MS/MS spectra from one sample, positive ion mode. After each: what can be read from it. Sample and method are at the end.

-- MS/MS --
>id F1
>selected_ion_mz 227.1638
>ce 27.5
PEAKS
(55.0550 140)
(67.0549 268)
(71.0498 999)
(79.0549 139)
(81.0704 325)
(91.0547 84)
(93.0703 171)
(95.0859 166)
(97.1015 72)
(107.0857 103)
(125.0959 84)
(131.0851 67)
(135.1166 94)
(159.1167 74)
Tentatively the lipid FA 12:2;O methyl ester (C13H22O3, [M+H]+).
Peak assignments: 159.1167 C12H15+ loss of CH8O3; 135.1166 C10H15+ loss of C3H8O3; 131.0851 C10H11+ loss of C3H12O3; 125.0959 C8H13O+ loss of C5H10O2; 107.0857 C8H11+ loss of C5H12O3; 97.1015 C7H13+ loss of C6H10O3; 95.0859 C7H11+ loss of C6H12O3; 93.0703 C7H9+ loss of C6H14O3; 91.0547 C7H7+ loss of C6H16O3; 81.0704 C6H9+ loss of C7H14O3; 79.0549 C6H7+ loss of C7H16O3; 71.0498 C4H7O+ loss of C9H16O2; 67.0549 C5H7+ loss of C8H16O3; 55.0550 C4H7+ loss of C9H16O3

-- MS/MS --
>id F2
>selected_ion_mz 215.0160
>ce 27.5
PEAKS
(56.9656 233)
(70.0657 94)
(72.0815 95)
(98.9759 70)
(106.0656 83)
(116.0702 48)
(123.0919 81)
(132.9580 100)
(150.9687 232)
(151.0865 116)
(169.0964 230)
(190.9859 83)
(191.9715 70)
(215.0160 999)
Not annotated.

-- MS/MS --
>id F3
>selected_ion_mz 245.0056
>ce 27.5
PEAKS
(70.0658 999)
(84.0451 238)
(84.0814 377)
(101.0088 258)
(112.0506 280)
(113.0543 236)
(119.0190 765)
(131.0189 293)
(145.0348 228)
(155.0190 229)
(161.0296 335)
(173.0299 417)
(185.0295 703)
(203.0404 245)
By mass alone: 112.0506 C4H6N3O+.

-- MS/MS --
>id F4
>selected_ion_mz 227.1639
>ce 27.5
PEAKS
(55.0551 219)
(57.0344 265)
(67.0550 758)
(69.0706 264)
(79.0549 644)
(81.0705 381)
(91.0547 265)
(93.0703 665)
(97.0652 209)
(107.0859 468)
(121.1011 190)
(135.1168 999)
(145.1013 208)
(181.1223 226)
Tentatively the lipid FA 11:2;O ethyl ester (C13H22O3, [M+H]+).
Peak assignments: 181.1223 C11H17O2+ loss of C2H6O; 145.1013 C11H13+ loss of C2H10O3; 135.1168 C10H15+ loss of C3H8O3; 121.1011 C9H13+ loss of C4H10O3; 107.0859 C8H11+ loss of C5H12O3; 97.0652 C6H9O+ loss of C7H14O2; 93.0703 C7H9+ loss of C6H14O3; 91.0547 C7H7+ loss of C6H16O3; 81.0705 C6H9+ loss of C7H14O3; 79.0549 C6H7+ loss of C7H16O3; 69.0706 C5H9+ loss of C8H14O3; 67.0550 C5H7+ loss of C8H16O3; 57.0344 C3H5O+ loss of C10H18O2; 55.0551 C4H7+ loss of C9H16O3

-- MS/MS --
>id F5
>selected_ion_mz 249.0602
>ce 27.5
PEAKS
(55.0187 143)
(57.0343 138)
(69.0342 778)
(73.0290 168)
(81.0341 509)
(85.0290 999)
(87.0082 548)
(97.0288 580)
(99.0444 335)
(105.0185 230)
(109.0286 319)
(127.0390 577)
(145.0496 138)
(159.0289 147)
Tentatively O=C(O)CC(=O)OCC1OC(O)C(O)C(O)C1O or a related isomer (C9H14O9, [M+H-H2O]+).
Chance of each structure for C9H14O9 [M+H-H2O]+: O=C(O)CC(=O)OCC1OC(O)C(O)C(O)C1O, p=0.53; O=CC(O)C(O)C(O)C(O)COC(=O)CC(=O)O, p=0.04; something else, p=0.43
Peak assignments: 159.0289 C6H7O5+ loss of C3H6O3; 145.0496 C6H9O4+ loss of C3H4O4; 127.0390 C6H7O3+ loss of C3H6O5; 109.0286 C6H5O2+ loss of C3H8O6; 105.0185 C3H5O4+ loss of C6H8O4; 99.0444 C5H7O2+ loss of C4H6O6; 97.0288 C5H5O2+ loss of C4H8O6; 87.0082 C3H3O3+ loss of C6H10O5; 85.0290 C4H5O2+ loss of C5H8O6; 81.0341 C5H5O+ loss of C4H8O7; 73.0290 C3H5O2+ loss of C6H8O6; 69.0342 C4H5O+ loss of C5H8O7; 57.0343 C3H5O+ loss of C6H8O7; 55.0187 C3H3O+ loss of C6H10O7

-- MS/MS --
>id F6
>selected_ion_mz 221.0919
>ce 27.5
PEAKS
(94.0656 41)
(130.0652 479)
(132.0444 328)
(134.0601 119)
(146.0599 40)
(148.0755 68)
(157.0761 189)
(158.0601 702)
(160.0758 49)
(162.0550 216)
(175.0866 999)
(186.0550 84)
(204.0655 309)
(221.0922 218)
Tentatively Oxindolylalanine, NC(CC1C(=O)Nc2ccccc21)C(=O)O (C11H12N2O3, [M+H]+).
Chance of each structure for C11H12N2O3 [M+H]+: Oxindolylalanine, NC(CC1C(=O)Nc2ccccc21)C(=O)O, p=0.62; O=C(O)C1CC2c3ccccc3NOC2N1, p=0.04; 2-(3-amino-2-oxo-3,4-dihydro-1H-quinolin-4-yl)acetic acid, NC1C(=O)Nc2ccccc2C1CC(=O)O, p=0.04; O=C(O)C1CC2(O)c3ccccc3NC2N1, p=0.03; something else, p=0.27
Peak assignments: 221.0922 C11H13N2O3+ precursor; 204.0655 C11H10NO3+ loss of NH3; 186.0550 C11H8NO2+ loss of H2O + NH3; 175.0866 C10H11N2O+ loss of CH2O2; 162.0550 C9H8NO2+ loss of C2H5NO; 160.0758 C10H10NO+ loss of CH3NO2; 158.0601 C10H8NO+ loss of CH5NO2; 157.0761 C10H9N2+ loss of CH2O2 + H2O; 148.0755 C9H10NO+ loss of C2H3NO2; 146.0599 C9H8NO+ loss of C2H5NO2; 134.0601 C8H8NO+ loss of C3H5NO2; 132.0444 C8H6NO+ loss of C3H7NO2; 130.0652 C9H8N+ loss of C2H5NO3; 94.0656 C6H8N+ loss of C5H5NO3

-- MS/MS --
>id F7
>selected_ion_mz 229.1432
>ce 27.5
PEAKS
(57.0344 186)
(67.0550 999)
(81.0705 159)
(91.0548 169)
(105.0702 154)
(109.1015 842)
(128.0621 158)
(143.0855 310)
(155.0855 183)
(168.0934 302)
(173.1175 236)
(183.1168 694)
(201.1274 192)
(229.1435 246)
Likely formula C12H20O4 ([M+H]+, ion C12H21O4+).
Peak assignments: 229.1435 C12H21O4+ precursor; 173.1175 C9H17O3+ loss of C3H4O; 143.0855 C11H11+ loss of CH10O4; 128.0621 C10H8+•; 109.1015 C8H13+ loss of C4H8O4; 105.0702 C8H9+ loss of C4H12O4; 91.0548 C7H7+ loss of C5H14O4; 81.0705 C6H9+ loss of C6H12O4; 67.0550 C5H7+ loss of C7H14O4; 57.0344 C3H5O+ loss of C9H16O3

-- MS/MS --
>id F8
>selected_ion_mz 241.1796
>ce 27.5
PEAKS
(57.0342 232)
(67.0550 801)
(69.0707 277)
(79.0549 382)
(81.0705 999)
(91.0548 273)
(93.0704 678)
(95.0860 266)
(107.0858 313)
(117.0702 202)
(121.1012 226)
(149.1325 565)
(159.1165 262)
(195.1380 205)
Tentatively the lipid FA 12:2;O ethyl ester (C14H24O3, [M+H]+).
Peak assignments: 195.1380 C12H19O2+ loss of C2H6O; 159.1165 C12H15+ loss of C2H10O3; 149.1325 C11H17+ loss of C3H8O3; 121.1012 C9H13+ loss of C5H12O3; 117.0702 C9H9+ loss of C5H16O3; 107.0858 C8H11+ loss of C6H14O3; 95.0860 C7H11+ loss of C7H14O3; 93.0704 C7H9+ loss of C7H16O3; 91.0548 C7H7+ loss of C7H18O3; 81.0705 C6H9+ loss of C8H16O3; 79.0549 C6H7+ loss of C8H18O3; 69.0707 C5H9+ loss of C9H16O3; 67.0550 C5H7+ loss of C9H18O3; 57.0342 C3H5O+ loss of C11H20O2

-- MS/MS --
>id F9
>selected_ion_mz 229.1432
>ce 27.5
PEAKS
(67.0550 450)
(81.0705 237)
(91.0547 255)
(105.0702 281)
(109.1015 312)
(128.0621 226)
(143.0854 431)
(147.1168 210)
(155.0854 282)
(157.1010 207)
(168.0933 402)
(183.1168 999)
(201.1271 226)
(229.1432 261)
Likely formula C12H20O4 ([M+H]+, ion C12H21O4+).
Peak assignments: 229.1432 C12H21O4+ precursor; 157.1010 C12H13+ loss of H8O4; 147.1168 C11H15+ loss of CH6O4; 143.0854 C11H11+ loss of CH10O4; 128.0621 C10H8+•; 109.1015 C8H13+ loss of C4H8O4; 105.0702 C8H9+ loss of C4H12O4; 91.0547 C7H7+ loss of C5H14O4; 81.0705 C6H9+ loss of C6H12O4; 67.0550 C5H7+ loss of C7H14O4

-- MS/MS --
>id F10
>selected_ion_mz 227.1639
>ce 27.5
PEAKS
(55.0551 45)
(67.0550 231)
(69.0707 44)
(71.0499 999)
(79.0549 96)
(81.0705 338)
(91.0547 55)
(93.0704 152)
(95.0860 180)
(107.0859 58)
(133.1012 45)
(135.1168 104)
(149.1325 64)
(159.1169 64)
Tentatively the lipid FA 12:2;O methyl ester (C13H22O3, [M+H]+).
Peak assignments: 159.1169 C12H15+ loss of CH8O3; 149.1325 C11H17+ loss of C2H6O3; 135.1168 C10H15+ loss of C3H8O3; 133.1012 C10H13+ loss of C3H10O3; 107.0859 C8H11+ loss of C5H12O3; 95.0860 C7H11+ loss of C6H12O3; 93.0704 C7H9+ loss of C6H14O3; 91.0547 C7H7+ loss of C6H16O3; 81.0705 C6H9+ loss of C7H14O3; 79.0549 C6H7+ loss of C7H16O3; 71.0499 C4H7O+ loss of C9H16O2; 69.0707 C5H9+ loss of C8H14O3; 67.0550 C5H7+ loss of C8H16O3; 55.0551 C4H7+ loss of C9H16O3

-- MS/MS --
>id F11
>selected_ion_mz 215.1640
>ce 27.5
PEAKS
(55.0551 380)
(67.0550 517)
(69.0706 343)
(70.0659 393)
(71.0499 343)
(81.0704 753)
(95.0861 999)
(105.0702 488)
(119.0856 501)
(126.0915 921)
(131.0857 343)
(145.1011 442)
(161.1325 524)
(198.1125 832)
Precursor loses 3 H2O to 161.1325. By mass alone: 95.0861 C7H11+, 81.0704 C6H9+.

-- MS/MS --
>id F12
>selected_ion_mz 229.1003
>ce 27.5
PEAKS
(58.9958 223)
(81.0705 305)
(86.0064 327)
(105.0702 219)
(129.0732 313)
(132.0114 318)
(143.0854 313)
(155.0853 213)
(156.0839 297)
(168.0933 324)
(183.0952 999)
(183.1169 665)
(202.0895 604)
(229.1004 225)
Precursor loses HCN to 202.0895, CH2O2 to 183.0952. By mass alone: 105.0702 C8H9+, 81.0705 C6H9+.

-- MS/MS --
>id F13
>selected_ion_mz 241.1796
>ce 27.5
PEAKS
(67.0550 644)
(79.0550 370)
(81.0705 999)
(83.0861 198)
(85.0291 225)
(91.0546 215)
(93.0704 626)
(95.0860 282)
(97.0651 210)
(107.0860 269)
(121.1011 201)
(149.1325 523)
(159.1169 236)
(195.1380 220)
Tentatively the lipid FA 12:2;O ethyl ester (C14H24O3, [M+H]+).
Peak assignments: 195.1380 C12H19O2+ loss of C2H6O; 159.1169 C12H15+ loss of C2H10O3; 149.1325 C11H17+ loss of C3H8O3; 121.1011 C9H13+ loss of C5H12O3; 107.0860 C8H11+ loss of C6H14O3; 97.0651 C6H9O+ loss of C8H16O2; 95.0860 C7H11+ loss of C7H14O3; 93.0704 C7H9+ loss of C7H16O3; 91.0546 C7H7+ loss of C7H18O3; 85.0291 C4H5O2+ loss of C10H20O; 83.0861 C6H11+ loss of C8H14O3; 81.0705 C6H9+ loss of C8H16O3; 79.0550 C6H7+ loss of C8H18O3; 67.0550 C5H7+ loss of C9H18O3

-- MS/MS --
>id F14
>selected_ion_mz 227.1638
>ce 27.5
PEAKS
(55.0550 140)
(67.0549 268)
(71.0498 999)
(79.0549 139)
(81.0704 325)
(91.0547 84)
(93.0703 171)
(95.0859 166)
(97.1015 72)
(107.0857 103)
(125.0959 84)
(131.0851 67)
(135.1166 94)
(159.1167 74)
Tentatively the lipid FA 12:2;O methyl ester (C13H22O3, [M+H]+).
Peak assignments: 159.1167 C12H15+ loss of CH8O3; 135.1166 C10H15+ loss of C3H8O3; 131.0851 C10H11+ loss of C3H12O3; 125.0959 C8H13O+ loss of C5H10O2; 107.0857 C8H11+ loss of C5H12O3; 97.1015 C7H13+ loss of C6H10O3; 95.0859 C7H11+ loss of C6H12O3; 93.0703 C7H9+ loss of C6H14O3; 91.0547 C7H7+ loss of C6H16O3; 81.0704 C6H9+ loss of C7H14O3; 79.0549 C6H7+ loss of C7H16O3; 71.0498 C4H7O+ loss of C9H16O2; 67.0549 C5H7+ loss of C8H16O3; 55.0550 C4H7+ loss of C9H16O3

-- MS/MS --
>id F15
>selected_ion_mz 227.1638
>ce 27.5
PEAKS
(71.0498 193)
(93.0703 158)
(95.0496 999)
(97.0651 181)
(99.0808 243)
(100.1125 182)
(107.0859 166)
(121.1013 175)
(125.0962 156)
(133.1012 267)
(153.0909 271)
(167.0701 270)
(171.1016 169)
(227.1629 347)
Precursor loses C4H8 to 171.1016. By mass alone: 171.1016 C9H15O3+, 125.0962 C8H13O+, 121.1013 C9H13+, 107.0859 C8H11+, 99.0808 C6H11O+, 97.0651 C6H9O+, 95.0496 C6H7O+, 93.0703 C7H9+.

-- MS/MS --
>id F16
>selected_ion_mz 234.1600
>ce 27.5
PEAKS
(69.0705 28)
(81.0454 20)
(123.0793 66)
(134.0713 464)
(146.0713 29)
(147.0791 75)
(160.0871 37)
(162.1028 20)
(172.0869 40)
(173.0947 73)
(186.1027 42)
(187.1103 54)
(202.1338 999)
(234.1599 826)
Likely formula C13H19N3O ([M+H]+, ion C13H20N3O+).
Peak assignments: 234.1599 C13H20N3O+ precursor; 202.1338 C12H16N3+ loss of CH4O; 186.1027 C11H12N3+ loss of C2H8O; 172.0869 C10H10N3+ loss of C3H10O; 134.0713 C7H8N3+ loss of C6H12O

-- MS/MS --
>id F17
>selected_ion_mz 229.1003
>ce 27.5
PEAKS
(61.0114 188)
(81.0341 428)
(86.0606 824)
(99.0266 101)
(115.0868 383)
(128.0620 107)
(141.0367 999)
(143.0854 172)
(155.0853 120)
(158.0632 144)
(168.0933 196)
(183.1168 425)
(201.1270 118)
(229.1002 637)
Formula candidates: C10H17N2O2S+, score 0.43. By mass alone: 115.0868 C5H11N2O+, 86.0606 C4H8NO+, 81.0341 C5H5O+.

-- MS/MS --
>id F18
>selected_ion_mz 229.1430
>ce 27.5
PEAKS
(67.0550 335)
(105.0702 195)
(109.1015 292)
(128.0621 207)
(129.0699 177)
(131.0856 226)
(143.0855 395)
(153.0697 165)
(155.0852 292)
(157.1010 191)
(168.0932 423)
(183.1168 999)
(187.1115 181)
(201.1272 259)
Likely formula C12H20O4 ([M+H]+, ion C12H21O4+).
Peak assignments: 157.1010 C12H13+ loss of H8O4; 143.0855 C11H11+ loss of CH10O4; 131.0856 C10H11+ loss of C2H10O4; 129.0699 C10H9+ loss of C2H12O4; 128.0621 C10H8+•; 109.1015 C8H13+ loss of C4H8O4; 105.0702 C8H9+ loss of C4H12O4; 67.0550 C5H7+ loss of C7H14O4

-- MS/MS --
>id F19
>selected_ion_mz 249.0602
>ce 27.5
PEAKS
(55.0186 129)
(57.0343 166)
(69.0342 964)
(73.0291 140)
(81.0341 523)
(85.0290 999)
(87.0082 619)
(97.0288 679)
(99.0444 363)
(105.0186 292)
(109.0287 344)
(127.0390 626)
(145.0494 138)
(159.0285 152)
Tentatively O=C(O)CC(=O)OCC1OC(O)C(O)C(O)C1O or a related isomer (C9H14O9, [M+H-H2O]+).
Chance of each structure for C9H14O9 [M+H-H2O]+: O=C(O)CC(=O)OCC1OC(O)C(O)C(O)C1O, p=0.53; O=CC(O)C(O)C(O)C(O)COC(=O)CC(=O)O, p=0.04; something else, p=0.43
Peak assignments: 159.0285 C6H7O5+ loss of C3H6O3; 145.0494 C6H9O4+ loss of C3H4O4; 127.0390 C6H7O3+ loss of C3H6O5; 109.0287 C6H5O2+ loss of C3H8O6; 105.0186 C3H5O4+ loss of C6H8O4; 99.0444 C5H7O2+ loss of C4H6O6; 97.0288 C5H5O2+ loss of C4H8O6; 87.0082 C3H3O3+ loss of C6H10O5; 85.0290 C4H5O2+ loss of C5H8O6; 81.0341 C5H5O+ loss of C4H8O7; 73.0291 C3H5O2+ loss of C6H8O6; 69.0342 C4H5O+ loss of C5H8O7; 57.0343 C3H5O+ loss of C6H8O7; 55.0186 C3H3O+ loss of C6H10O7

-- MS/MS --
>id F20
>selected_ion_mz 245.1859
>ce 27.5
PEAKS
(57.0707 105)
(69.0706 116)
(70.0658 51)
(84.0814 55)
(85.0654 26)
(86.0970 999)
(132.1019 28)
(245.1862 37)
Tentatively H-Leu-Ile-OH, CCC(C)C(NC(=O)C(N)CC(C)C)C(=O)O or a related isomer (C12H24N2O3, [M+H]+). Class: Carboxylic acids and derivatives.
Peak assignments: 245.1862 C12H25N2O3+ precursor; 86.0970 C5H12N+ loss of C7H13NO3; 84.0814 C5H10N+ loss of C7H15NO3; 70.0658 C4H8N+ loss of C8H17NO3; 69.0706 C5H9+ loss of C7H16N2O3; 57.0707 C4H9+ loss of C8H16N2O3

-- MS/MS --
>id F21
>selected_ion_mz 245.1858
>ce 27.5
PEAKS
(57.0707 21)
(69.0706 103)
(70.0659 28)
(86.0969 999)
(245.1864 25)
Tentatively H-Leu-Ile-OH, CCC(C)C(NC(=O)C(N)CC(C)C)C(=O)O or a related isomer (C12H24N2O3, [M+H]+). Class: Carboxylic acids and derivatives.
Peak assignments: 245.1864 C12H25N2O3+ precursor; 86.0969 C5H12N+ loss of C7H13NO3; 69.0706 C5H9+ loss of C7H16N2O3

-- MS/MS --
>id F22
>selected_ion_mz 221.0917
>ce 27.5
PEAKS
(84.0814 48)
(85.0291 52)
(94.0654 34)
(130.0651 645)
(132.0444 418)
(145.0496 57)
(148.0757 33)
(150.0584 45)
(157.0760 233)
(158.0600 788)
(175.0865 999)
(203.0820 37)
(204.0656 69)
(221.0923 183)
Tentatively Oxindolylalanine, NC(CC1C(=O)Nc2ccccc21)C(=O)O (C11H12N2O3, [M+H]+).
Chance of each structure for C11H12N2O3 [M+H]+: Oxindolylalanine, NC(CC1C(=O)Nc2ccccc21)C(=O)O, p=0.62; O=C(O)C1CC2c3ccccc3NOC2N1, p=0.04; 2-(3-amino-2-oxo-3,4-dihydro-1H-quinolin-4-yl)acetic acid, NC1C(=O)Nc2ccccc2C1CC(=O)O, p=0.04; O=C(O)C1CC2(O)c3ccccc3NC2N1, p=0.03; something else, p=0.27
Peak assignments: 221.0923 C11H13N2O3+ precursor; 204.0656 C11H10NO3+ loss of NH3; 175.0865 C10H11N2O+ loss of CH2O2; 158.0600 C10H8NO+ loss of CH5NO2; 157.0760 C10H9N2+ loss of CH2O2 + H2O; 132.0444 C8H6NO+ loss of C3H7NO2; 130.0651 C9H8N+ loss of C2H5NO3; 85.0291 C4H5O2+ loss of C7H8N2O; 84.0814 C5H10N+ loss of C6H3NO3

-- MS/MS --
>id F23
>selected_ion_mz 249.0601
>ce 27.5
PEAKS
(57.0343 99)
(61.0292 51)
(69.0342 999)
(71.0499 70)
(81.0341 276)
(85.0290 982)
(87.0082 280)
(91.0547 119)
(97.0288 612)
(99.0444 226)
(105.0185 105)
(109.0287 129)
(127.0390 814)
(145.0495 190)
Tentatively O=C(O)CC(=O)OCC1OC(O)C(O)C(O)C1O or a related isomer (C9H14O9, [M+H-H2O]+).
Chance of each structure for C9H14O9 [M+H-H2O]+: O=C(O)CC(=O)OCC1OC(O)C(O)C(O)C1O, p=0.53; O=CC(O)C(O)C(O)C(O)COC(=O)CC(=O)O, p=0.04; something else, p=0.43
Peak assignments: 145.0495 C6H9O4+ loss of C3H4O4; 127.0390 C6H7O3+ loss of C3H6O5; 109.0287 C6H5O2+ loss of C3H8O6; 105.0185 C3H5O4+ loss of C6H8O4; 99.0444 C5H7O2+ loss of C4H6O6; 97.0288 C5H5O2+ loss of C4H8O6; 91.0547 C7H7+ loss of C2H6O8; 87.0082 C3H3O3+ loss of C6H10O5; 85.0290 C4H5O2+ loss of C5H8O6; 81.0341 C5H5O+ loss of C4H8O7; 71.0499 C4H7O+ loss of C5H6O7; 69.0342 C4H5O+ loss of C5H8O7; 61.0292 C2H5O2+ loss of C7H8O6; 57.0343 C3H5O+ loss of C6H8O7

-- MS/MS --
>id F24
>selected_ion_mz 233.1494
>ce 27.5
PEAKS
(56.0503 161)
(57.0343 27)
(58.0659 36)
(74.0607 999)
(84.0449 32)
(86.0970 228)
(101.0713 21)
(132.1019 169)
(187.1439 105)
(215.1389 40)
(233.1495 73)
Likely formula C10H20N2O4 ([M+H]+, ion C10H21N2O4+). Class: Carboxylic acids and derivatives.
Chance of each structure for C10H20N2O4 [M+H]+: Threonylleucine, CC(C)CC(NC(=O)C(N)C(C)O)C(=O)O, p=0.30; Thr-Ile, CCC(C)C(NC(=O)C(N)C(C)O)C(=O)O, p=0.10; something else, p=0.60
Peak assignments: 233.1495 C10H21N2O4+ precursor; 215.1389 C10H19N2O3+ loss of H2O; 187.1439 C9H19N2O2+ loss of CH2O2; 132.1019 C6H14NO2+ loss of C4H7NO2; 86.0970 C5H12N+ loss of C5H9NO4; 74.0607 C3H8NO+ loss of C7H13NO3; 56.0503 C3H6N+ loss of C7H15NO4

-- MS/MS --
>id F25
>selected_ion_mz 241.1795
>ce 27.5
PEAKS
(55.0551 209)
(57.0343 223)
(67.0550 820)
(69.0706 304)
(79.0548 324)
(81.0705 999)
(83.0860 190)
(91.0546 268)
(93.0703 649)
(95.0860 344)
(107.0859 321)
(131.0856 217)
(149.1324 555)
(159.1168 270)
Tentatively the lipid FA 12:2;O ethyl ester (C14H24O3, [M+H]+).
Peak assignments: 159.1168 C12H15+ loss of C2H10O3; 149.1324 C11H17+ loss of C3H8O3; 131.0856 C10H11+ loss of C4H14O3; 107.0859 C8H11+ loss of C6H14O3; 95.0860 C7H11+ loss of C7H14O3; 93.0703 C7H9+ loss of C7H16O3; 91.0546 C7H7+ loss of C7H18O3; 83.0860 C6H11+ loss of C8H14O3; 81.0705 C6H9+ loss of C8H16O3; 79.0548 C6H7+ loss of C8H18O3; 69.0706 C5H9+ loss of C9H16O3; 67.0550 C5H7+ loss of C9H18O3; 57.0343 C3H5O+ loss of C11H20O2; 55.0551 C4H7+ loss of C10H18O3

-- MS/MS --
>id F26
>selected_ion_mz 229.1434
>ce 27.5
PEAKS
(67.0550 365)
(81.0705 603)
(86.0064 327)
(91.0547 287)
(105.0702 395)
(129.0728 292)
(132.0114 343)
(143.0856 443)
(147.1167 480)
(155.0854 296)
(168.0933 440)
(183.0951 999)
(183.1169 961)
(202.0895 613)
Best ion formula, uncertain: C12H21O4+.

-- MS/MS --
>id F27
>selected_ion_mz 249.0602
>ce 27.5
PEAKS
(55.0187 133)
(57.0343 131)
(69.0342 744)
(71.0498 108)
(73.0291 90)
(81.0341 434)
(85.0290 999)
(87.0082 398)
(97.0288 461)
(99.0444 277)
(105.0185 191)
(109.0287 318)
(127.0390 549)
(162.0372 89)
Tentatively O=C(O)CC(=O)OCC1OC(O)C(O)C(O)C1O or a related isomer (C9H14O9, [M+H-H2O]+).
Chance of each structure for C9H14O9 [M+H-H2O]+: O=C(O)CC(=O)OCC1OC(O)C(O)C(O)C1O, p=0.53; O=CC(O)C(O)C(O)C(O)COC(=O)CC(=O)O, p=0.04; something else, p=0.43
Peak assignments: 127.0390 C6H7O3+ loss of C3H6O5; 109.0287 C6H5O2+ loss of C3H8O6; 105.0185 C3H5O4+ loss of C6H8O4; 99.0444 C5H7O2+ loss of C4H6O6; 97.0288 C5H5O2+ loss of C4H8O6; 87.0082 C3H3O3+ loss of C6H10O5; 85.0290 C4H5O2+ loss of C5H8O6; 81.0341 C5H5O+ loss of C4H8O7; 73.0291 C3H5O2+ loss of C6H8O6; 71.0498 C4H7O+ loss of C5H6O7; 69.0342 C4H5O+ loss of C5H8O7; 57.0343 C3H5O+ loss of C6H8O7; 55.0187 C3H3O+ loss of C6H10O7

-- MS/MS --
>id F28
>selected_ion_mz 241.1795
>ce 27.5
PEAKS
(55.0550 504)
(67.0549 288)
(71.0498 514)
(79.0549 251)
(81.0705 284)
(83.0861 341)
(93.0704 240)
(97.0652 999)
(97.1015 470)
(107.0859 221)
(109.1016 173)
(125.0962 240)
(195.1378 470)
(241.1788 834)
Precursor loses C2H6O to 195.1378. By mass alone: 125.0962 C8H13O+, 109.1016 C8H13+, 107.0859 C8H11+, 97.1015 C7H13+, 97.0652 C6H9O+, 93.0704 C7H9+, 83.0861 C6H11+, 81.0705 C6H9+.

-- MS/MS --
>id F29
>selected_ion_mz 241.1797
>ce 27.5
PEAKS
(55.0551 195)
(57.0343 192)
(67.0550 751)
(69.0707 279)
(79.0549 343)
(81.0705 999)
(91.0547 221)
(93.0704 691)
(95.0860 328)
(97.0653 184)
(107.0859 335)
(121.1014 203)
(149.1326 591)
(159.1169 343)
Tentatively the lipid FA 12:2;O ethyl ester (C14H24O3, [M+H]+).
Peak assignments: 159.1169 C12H15+ loss of C2H10O3; 149.1326 C11H17+ loss of C3H8O3; 121.1014 C9H13+ loss of C5H12O3; 107.0859 C8H11+ loss of C6H14O3; 97.0653 C6H9O+ loss of C8H16O2; 95.0860 C7H11+ loss of C7H14O3; 93.0704 C7H9+ loss of C7H16O3; 91.0547 C7H7+ loss of C7H18O3; 81.0705 C6H9+ loss of C8H16O3; 79.0549 C6H7+ loss of C8H18O3; 69.0707 C5H9+ loss of C9H16O3; 67.0550 C5H7+ loss of C9H18O3; 57.0343 C3H5O+ loss of C11H20O2; 55.0551 C4H7+ loss of C10H18O3

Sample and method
Source given for the study: Passiflora edulis
Instrument: Q Exactive
Data set: Reference metabolome of Passiflora edulis, several tissues, redundant spectra removed
